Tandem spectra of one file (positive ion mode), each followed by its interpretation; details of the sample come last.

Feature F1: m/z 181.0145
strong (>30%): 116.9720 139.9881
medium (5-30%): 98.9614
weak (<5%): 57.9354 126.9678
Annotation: Reads as inorganic or metal-containing ion. RT 11.2 min.

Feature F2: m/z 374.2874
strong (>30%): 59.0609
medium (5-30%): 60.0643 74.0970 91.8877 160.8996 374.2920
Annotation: By mass alone: 74.0970 C4H12N+, 59.0609 C2H7N2+. RT 11.2 min.

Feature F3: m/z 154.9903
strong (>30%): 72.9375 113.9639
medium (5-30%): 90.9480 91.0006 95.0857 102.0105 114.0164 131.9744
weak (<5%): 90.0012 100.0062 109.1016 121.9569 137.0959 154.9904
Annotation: Probably not a sample metabolite as such: iron adduct ion, FeC4H7N2O+. RT 11.2 min.

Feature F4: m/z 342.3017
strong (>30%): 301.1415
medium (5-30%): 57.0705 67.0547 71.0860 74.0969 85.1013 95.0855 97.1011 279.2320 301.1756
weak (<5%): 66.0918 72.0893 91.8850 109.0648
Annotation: By mass alone: 97.1011 C7H13+, 95.0855 C7H11+, 85.1013 C6H13+, 74.0969 C4H12N+, 71.0860 C5H11+, 67.0547 C5H7+. RT 11.3 min.

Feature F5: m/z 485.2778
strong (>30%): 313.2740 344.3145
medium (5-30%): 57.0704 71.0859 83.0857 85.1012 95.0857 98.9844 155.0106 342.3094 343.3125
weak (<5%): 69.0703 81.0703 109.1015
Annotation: Tentative composition C26H37N4O5+. This spectrum alone may not be enough to confirm it. RT 11.3 min.

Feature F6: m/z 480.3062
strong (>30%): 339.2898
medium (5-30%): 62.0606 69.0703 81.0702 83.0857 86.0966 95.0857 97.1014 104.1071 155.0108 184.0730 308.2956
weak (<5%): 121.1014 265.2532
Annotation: By mass alone: 104.1071 C5H14NO+, 97.1014 C7H13+, 95.0857 C7H11+, 86.0966 C5H12N+, 83.0857 C6H11+, 81.0702 C6H9+, 69.0703 C5H9+, 62.0606 C2H8NO+. Often a marker: 104.1071 (choline); isomers are possible. Ranked ion formulas (unconfirmed): C25H42N3O6+, score 0.21. RT 11.1 min.

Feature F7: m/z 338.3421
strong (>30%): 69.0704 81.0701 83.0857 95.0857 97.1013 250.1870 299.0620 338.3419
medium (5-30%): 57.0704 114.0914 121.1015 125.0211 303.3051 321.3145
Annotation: A weak lead: FA 22:1 amide, C22H43NO, [M+H]+. RT 11.3 min.
Assigned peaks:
- 57.0704 = C4H9+
- 69.0704 = C5H9+
- 81.0701 = C6H9+
- 83.0857 = C6H11+
- 95.0857 = C7H11+
- 97.1013 = C7H13+
- 114.0914 = C6H12NO+
- 121.1015 = C9H13+
- 303.3051 = C22H39+ (H2O + NH3 lost)
- 338.3419 = C22H44NO+ precursor

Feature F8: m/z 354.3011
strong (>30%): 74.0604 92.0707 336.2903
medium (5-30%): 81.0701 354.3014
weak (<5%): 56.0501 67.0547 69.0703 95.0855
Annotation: Likely the lipid FA 18:2 amide of serinol (C21H39NO3, [M+H]+). RT 11.2 min.
Assigned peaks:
- 74.0604 = C3H8NO+
- 81.0701 = C6H9+
- 92.0707 = C3H10NO2+
- 95.0855 = C7H11+
- 336.2903 = C21H38NO2+ (H2O lost)
- 354.3014 = C21H40NO3+ precursor

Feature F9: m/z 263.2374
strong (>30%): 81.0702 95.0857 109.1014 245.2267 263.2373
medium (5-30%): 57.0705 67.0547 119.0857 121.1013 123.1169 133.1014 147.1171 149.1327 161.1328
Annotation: Composition C18H31O+; not identified further. Class: Fatty Acyls. RT 11.2 min.
Assigned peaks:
- 57.0705 = C4H9+
- 67.0547 = C5H7+
- 81.0702 = C6H9+
- 95.0857 = C7H11+
- 109.1014 = C8H13+
- 119.0857 = C9H11+
- 121.1013 = C9H13+
- 123.1169 = C9H15+
- 133.1014 = C10H13+
- 147.1171 = C11H15+
- 149.1327 = C11H17+
- 161.1328 = C12H17+
- 245.2267 = C18H29+ (H2O lost)
- 263.2373 = C18H31O+ precursor

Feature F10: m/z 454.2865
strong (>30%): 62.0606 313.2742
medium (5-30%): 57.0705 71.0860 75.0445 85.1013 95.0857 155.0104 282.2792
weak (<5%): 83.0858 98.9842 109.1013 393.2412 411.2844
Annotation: By mass alone: 95.0857 C7H11+, 85.1013 C6H13+, 75.0445 C3H7O2+, 71.0860 C5H11+, 62.0606 C2H8NO+. RT 11.2 min.

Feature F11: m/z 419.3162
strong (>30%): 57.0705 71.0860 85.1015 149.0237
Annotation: Ranked ion formulas (unconfirmed): C26H43O4+, score 0.90. Top candidate: [M+H]+ of C26H42O4. Assuming C26H43O4+: assigned ions: 149.0237 C8H5O3+, 85.1015 C6H13+, 71.0860 C5H11+, 57.0705 C4H9+. RT 11.3 min.

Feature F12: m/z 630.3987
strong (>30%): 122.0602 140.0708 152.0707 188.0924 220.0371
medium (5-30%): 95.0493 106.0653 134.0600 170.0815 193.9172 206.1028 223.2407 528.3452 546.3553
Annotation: By mass alone: 170.0815 C8H12NO3+, 152.0707 C8H10NO2+, 140.0708 C7H10NO2+, 122.0602 C7H8NO+, 106.0653 C7H8N+, 95.0493 C6H7O+. Ranked ion formulas (unconfirmed): C29H61NO11P+, score 0.33; C34H57NNaO8+, score 0.18. RT 11.3 min.

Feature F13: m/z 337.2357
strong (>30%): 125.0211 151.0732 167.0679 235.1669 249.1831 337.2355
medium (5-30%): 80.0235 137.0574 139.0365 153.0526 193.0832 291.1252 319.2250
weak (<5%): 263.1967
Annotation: Tentative composition C18H34NaO4+. This spectrum alone may not be enough to confirm it. RT 11.3 min.
Assigned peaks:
- 125.0211 = C4H6NaO3+
- 137.0574 = C6H10NaO2+
- 139.0365 = C5H8NaO3+
- 151.0732 = C7H12NaO2+
- 153.0526 = C6H10NaO3+
- 167.0679 = C7H12NaO3+
- 193.0832 = C9H14NaO3+
- 235.1669 = C13H24NaO2+
- 249.1831 = C14H26NaO2+ (C4H8O2 lost)
- 319.2250 = C18H32NaO3+ (H2O lost)
- 337.2355 = C18H34NaO4+ precursor

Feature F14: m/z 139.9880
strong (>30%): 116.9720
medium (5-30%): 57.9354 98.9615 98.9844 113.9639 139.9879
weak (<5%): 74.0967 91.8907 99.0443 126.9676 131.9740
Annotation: Reads as inorganic or metal-containing ion. RT 11.3 min.

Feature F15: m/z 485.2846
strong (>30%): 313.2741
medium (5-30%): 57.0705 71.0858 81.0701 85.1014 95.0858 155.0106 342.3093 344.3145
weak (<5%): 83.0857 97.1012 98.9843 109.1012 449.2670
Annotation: By mass alone: 95.0858 C7H11+, 85.1014 C6H13+, 81.0701 C6H9+, 71.0858 C5H11+, 57.0705 C4H9+. RT 11.3 min.

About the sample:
Mass spectrometer: Q Exactive
Sample metadata: material: Mayonnaise; method: reverse phase C18, positive ESI, Q Exactive; extract: methanol-water 1:1
Study: Burger ingredients common human diet
